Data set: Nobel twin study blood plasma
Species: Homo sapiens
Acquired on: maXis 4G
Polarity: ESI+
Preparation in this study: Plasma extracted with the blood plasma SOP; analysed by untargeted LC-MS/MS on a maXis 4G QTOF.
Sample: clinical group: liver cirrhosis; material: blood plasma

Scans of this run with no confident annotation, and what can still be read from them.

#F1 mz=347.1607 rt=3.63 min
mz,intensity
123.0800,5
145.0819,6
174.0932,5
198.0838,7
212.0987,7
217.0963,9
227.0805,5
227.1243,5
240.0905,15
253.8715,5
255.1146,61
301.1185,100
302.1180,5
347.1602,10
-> Losses from the precursor: C2H6O to 301.1185. Main product ions: 301.1185 C16H17N2O4+, 255.1146 C15H15N2O2+, 174.0932 C11H12NO+. Likely formula C18H22N2O5 ([M+H]+, ion C18H23N2O5+).

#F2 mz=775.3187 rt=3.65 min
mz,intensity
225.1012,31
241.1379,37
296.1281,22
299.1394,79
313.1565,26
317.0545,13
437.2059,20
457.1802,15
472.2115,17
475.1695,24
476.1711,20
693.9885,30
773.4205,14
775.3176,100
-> Ion formula probably C40H47N4O12+.

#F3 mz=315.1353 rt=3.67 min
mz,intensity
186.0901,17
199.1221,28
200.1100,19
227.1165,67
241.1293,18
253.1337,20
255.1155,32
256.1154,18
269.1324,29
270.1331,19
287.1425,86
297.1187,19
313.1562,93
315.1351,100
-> Losses from the precursor: C2H4O2 to 255.1155. Main product ions: 255.1155 C15H15N2O2+, 253.1337 C16H17N2O+. Likely formula C17H18N2O4 ([M+H]+, ion C17H19N2O4+).

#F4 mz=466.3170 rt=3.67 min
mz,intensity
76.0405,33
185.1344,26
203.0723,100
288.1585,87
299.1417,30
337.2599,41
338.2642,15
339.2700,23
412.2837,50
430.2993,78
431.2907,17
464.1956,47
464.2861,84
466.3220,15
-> Ion formula probably C26H44NO6+.
Ranked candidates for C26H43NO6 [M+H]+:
- CC(CCC(=O)NCC(=O)O)C1CCC2C3(O)CCC4CC(O)CCC4(C)C3CC(O)C12C 4%
- CC(CCC(=O)NCC(=O)O)C1CCC2C3CC(O)C4CC(O)CCC4(C)C3CC(O)C12C 4%
- CC(CCC(=O)NCC(=O)O)C1CCC2C3CC(O)C4C(O)CCCC4(C)C3CC(O)C12C 3%
- something else 89%

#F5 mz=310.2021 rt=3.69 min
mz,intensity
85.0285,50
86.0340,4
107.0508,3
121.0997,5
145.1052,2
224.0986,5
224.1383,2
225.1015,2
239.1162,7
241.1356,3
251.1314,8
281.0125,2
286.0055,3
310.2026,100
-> Likely formula C17H27NO4 ([M+H]+, ion C17H28NO4+). Likely class: Fatty Acyls.

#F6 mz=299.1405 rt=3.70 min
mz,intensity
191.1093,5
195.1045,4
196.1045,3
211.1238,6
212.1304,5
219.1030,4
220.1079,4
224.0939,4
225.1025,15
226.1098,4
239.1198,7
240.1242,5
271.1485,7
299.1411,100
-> Losses from the precursor: C2H4O2 to 239.1198. Likely formula C17H18N2O3 ([M+H]+, ion C17H19N2O3+).

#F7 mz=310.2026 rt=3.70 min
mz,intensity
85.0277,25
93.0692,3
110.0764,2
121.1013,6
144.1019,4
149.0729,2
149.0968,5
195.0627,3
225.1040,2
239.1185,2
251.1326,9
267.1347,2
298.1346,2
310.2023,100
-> Composition C17H28NO4+; not identified further.

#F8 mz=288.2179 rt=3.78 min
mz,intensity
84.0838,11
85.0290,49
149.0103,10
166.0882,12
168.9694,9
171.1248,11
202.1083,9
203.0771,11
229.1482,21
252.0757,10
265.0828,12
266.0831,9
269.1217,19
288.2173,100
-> Assigned ions: 202.1083 C9H16NO4+, 85.0290 C4H5O2+. Composition C15H30NO4+; not identified further.

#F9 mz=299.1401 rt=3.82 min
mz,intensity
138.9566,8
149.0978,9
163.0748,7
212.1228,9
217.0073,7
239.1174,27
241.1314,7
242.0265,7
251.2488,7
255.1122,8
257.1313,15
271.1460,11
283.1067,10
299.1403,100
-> Losses from the precursor: CO to 271.1460, C2H2O to 257.1313. Ion formula probably C17H19N2O3+.

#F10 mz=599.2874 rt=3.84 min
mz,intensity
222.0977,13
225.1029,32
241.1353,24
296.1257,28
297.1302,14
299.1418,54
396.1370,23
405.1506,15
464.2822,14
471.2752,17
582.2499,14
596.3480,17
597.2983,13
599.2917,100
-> Ion formula probably C34H39N4O6+.
Ranked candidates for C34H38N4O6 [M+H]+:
- C=CC1=C(C)C(=O)NC1=Cc1[nH]c(C(C)c2[nH]c(C=C3NC(=O)C(C)=C3C=C)c(C)c2CCC(=O)O)c(CCC(=O)O)c1C 14%
- CN1CCC23c4c5ccc(O)c4OC2C(=NN=C2CCC4(O)C6Cc7ccc(O)c8c7C4(CCN6C)C2O8)CCC3(O)C1C5 4%
- something else 82%

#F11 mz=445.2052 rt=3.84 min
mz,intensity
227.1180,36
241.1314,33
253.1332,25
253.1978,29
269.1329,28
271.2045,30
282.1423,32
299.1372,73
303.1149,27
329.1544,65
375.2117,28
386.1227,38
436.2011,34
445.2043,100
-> No confident match or formula.

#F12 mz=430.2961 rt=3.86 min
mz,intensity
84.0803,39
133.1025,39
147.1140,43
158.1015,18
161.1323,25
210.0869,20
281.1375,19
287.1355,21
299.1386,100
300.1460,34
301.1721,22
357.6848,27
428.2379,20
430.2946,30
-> Fragments with one fitting formula: 133.1025 C10H13+, 84.0803 C5H10N+. Possible markers: 84.0803 (lysine or pipecolate immonium).

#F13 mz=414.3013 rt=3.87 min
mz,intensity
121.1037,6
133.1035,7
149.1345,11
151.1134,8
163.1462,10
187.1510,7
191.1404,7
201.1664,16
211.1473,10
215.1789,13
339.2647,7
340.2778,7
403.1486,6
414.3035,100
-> Composition C26H40NO3+; not identified further. A better scan would help confirm this.

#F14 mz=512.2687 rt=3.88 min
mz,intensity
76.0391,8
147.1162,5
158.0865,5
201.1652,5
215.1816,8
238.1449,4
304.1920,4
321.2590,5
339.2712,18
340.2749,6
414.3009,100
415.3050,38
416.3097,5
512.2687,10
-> Ion formula probably C26H42NO7S+.
Ranked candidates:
- CC(CCC(=O)NCC(=O)O)C1CCC2C3C(O)CC4CC(OS(=O)(=O)O)CCC4(C)C3CCC12C as [M+H-H2O]+ 9%
- CC(CCC(=O)NCC(=O)O)C1CCC2C3CC=C4CC(OS(=O)(=O)O)CCC4(C)C3CCC12C as [M+H]+ 6%
- glycochenodeoxycholic acid 7-sulfate, CC(CCC(=O)NCC(=O)O)C1CCC2C3C(OS(=O)(=O)O)CC4CC(O)CCC4(C)C3CCC12C as [M+H-H2O]+ 6%
- something else 79%

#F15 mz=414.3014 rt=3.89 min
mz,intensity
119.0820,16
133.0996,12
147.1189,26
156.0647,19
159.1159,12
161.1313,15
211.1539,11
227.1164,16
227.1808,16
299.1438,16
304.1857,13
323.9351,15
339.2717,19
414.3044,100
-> Losses from the precursor: C2H5NO2 to 339.2717. Ion formula probably C26H40NO3+.

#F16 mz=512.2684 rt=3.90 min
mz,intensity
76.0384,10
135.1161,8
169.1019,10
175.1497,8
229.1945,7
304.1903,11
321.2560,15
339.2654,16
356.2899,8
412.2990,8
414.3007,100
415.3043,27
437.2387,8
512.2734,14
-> Likely formula C26H41NO7S ([M+H]+, ion C26H42NO7S+).
Ranked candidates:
- CC(CCC(=O)NCC(=O)O)C1CCC2C3C(O)CC4CC(OS(=O)(=O)O)CCC4(C)C3CCC12C as [M+H-H2O]+ 6%
- CC(CCC(=O)NCC(=O)O)C1CCC2C3CC=C4CC(OS(=O)(=O)O)CCC4(C)C3CCC12C as [M+H]+ 5%
- something else 89%

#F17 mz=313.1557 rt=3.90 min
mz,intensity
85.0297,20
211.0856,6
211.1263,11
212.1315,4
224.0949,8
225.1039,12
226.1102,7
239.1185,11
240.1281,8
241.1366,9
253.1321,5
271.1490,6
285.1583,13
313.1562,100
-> Likely formula C18H20N2O3 ([M+H]+, ion C18H21N2O3+).

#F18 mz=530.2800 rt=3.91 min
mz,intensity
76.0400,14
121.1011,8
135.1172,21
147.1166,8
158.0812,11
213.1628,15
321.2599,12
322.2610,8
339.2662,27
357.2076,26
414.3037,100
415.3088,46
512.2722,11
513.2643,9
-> Losses from the precursor: H2O to 512.2722. Likely formula C26H43NO8S ([M+H]+, ion C26H44NO8S+).
Ranked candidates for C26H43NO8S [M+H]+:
- CC(CCC(=O)NCC(=O)O)C1CCC2C3C(O)CC4CC(OS(=O)(=O)O)CCC4(C)C3CCC12C 27%
- glycodeoxycholic acid 3-sulfate, CC(CCC(=O)NCC(=O)O)C1CCC2C3CCC4CC(OS(=O)(=O)O)CCC4(C)C3CC(O)C12C 20%
- glycochenodeoxycholic acid 7-sulfate, CC(CCC(=O)NCC(=O)O)C1CCC2C3C(OS(=O)(=O)O)CC4CC(O)CCC4(C)C3CCC12C 8%
- something else 45%

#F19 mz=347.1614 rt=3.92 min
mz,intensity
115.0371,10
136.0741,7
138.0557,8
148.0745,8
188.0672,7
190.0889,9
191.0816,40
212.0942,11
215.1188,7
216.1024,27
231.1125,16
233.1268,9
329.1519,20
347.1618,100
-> Losses from the precursor: H2O to 329.1519, C5H8O4 to 215.1188. Peaks explained: 329.1519 C18H21N2O4+, 216.1024 C13H14NO2+, 191.0816 C10H11N2O2+. Ion formula probably C18H23N2O5+.

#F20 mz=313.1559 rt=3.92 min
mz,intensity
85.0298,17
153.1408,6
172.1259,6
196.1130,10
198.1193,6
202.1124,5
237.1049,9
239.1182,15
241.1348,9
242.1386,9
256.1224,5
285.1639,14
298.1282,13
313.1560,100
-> Ion formula probably C18H21N2O3+. A better scan would help confirm this.

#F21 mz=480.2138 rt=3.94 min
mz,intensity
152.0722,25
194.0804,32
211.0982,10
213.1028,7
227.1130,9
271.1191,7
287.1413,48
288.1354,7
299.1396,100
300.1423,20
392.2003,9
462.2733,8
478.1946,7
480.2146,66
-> Main product ions: 299.1396 C17H19N2O3+, 287.1413 C16H19N2O3+, 211.0982 C11H15O4+, 152.0722 C8H10NO2+. Ion formula probably C26H30N3O6+.
Ranked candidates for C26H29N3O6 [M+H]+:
- O=C(CCCCCN1C(=O)C2Cc3ccccc3CN2C1=O)NC(Cc1ccc(O)cc1)C(=O)O 19%
- something else 81%

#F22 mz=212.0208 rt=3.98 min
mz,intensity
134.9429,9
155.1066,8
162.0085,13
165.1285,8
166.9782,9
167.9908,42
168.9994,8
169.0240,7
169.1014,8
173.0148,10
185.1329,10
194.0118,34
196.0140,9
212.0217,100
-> Losses from the precursor: H2O to 194.0118. Ion formula probably C9H10NOS2+.

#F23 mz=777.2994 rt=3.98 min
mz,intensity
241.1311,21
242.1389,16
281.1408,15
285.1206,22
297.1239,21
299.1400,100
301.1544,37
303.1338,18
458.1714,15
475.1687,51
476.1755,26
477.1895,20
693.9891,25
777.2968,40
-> Main product ions: 301.1544 C17H21N2O3+, 299.1400 C17H19N2O3+, 297.1239 C17H17N2O3+. Ion formula probably C39H45N4O13+.

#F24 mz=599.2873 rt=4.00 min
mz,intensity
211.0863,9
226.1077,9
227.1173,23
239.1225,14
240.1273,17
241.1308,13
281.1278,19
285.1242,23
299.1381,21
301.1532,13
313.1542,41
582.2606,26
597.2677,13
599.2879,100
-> Losses from the precursor: NH3 to 582.2606. Likely formula C34H38N4O6 ([M+H]+, ion C34H39N4O6+).
Ranked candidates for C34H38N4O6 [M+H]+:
- C=CC1=C(C)C(=O)NC1=Cc1[nH]c(C(C)c2[nH]c(C=C3NC(=O)C(C)=C3C=C)c(C)c2CCC(=O)O)c(CCC(=O)O)c1C 7%
- CN1CCC23c4c5ccc(O)c4OC2C(=NN=C2CCC4(O)C6Cc7ccc(O)c8c7C4(CCN6C)C2O8)CCC3(O)C1C5 6%
- C=CC1=C(C)C(=O)NC1=Cc1[nH]c(Cc2[nH]c(C=C3NC(=O)C(C)=C3C=C)c(C)c2CCC(=O)OC)c(CCC(=O)O)c1C 6%
- C=CC1=C(C)C(=Cc2[nH]c(Cc3[nH]c(C=C4NC(=O)C(C)=C4C=C)c(C)c3CCC(=O)OC)c(CCC(=O)O)c2C)NC1=O 5%
- C=CC1=C(C)C(=Cc2[nH]c(Cc3[nH]c(C=C4NC(=O)C(C)=C4C=C)c(C)c3CCC(=O)O)c(CCC(=O)OC)c2C)NC1=O 5%
- something else 71%

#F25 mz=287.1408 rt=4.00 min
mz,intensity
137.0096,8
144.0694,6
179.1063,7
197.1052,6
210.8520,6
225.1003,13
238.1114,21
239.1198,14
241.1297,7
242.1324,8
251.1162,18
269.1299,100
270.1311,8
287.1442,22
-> Losses from the precursor: H2O to 269.1299. Ion formula probably C16H19N2O3+.
Ranked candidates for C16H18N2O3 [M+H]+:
- Pilosine, Cn1cncc1CC1COC(=O)C1C(O)c1ccccc1 25%
- Epiisopiloturine, Cn1cnc(CC2COC(=O)C2C(O)c2ccccc2)c1 4%
- something else 71%

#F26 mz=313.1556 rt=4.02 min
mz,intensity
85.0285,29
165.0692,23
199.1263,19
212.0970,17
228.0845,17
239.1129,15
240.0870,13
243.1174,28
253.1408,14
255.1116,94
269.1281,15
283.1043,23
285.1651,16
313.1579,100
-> Ion formula probably C18H21N2O3+.

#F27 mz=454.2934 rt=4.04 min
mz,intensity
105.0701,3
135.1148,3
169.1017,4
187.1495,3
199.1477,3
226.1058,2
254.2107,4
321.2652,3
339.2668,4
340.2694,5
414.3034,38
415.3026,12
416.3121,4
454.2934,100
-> Ion formula probably C26H41NNaO4+. This ion alone may not settle the call.

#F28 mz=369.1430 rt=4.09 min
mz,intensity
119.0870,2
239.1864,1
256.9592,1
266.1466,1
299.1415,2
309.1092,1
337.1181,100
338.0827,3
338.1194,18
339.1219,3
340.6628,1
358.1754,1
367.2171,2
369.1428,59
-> Losses from the precursor: CH4O to 337.1181. Ion formula probably C18H22N2NaO5+. This ion alone may not settle the call.

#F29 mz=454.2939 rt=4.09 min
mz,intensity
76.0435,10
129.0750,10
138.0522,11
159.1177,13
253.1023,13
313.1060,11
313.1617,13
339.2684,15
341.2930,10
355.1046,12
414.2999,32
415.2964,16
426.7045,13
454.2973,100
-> Composition C26H41NNaO4+; not identified further. This ion alone may not settle the call.
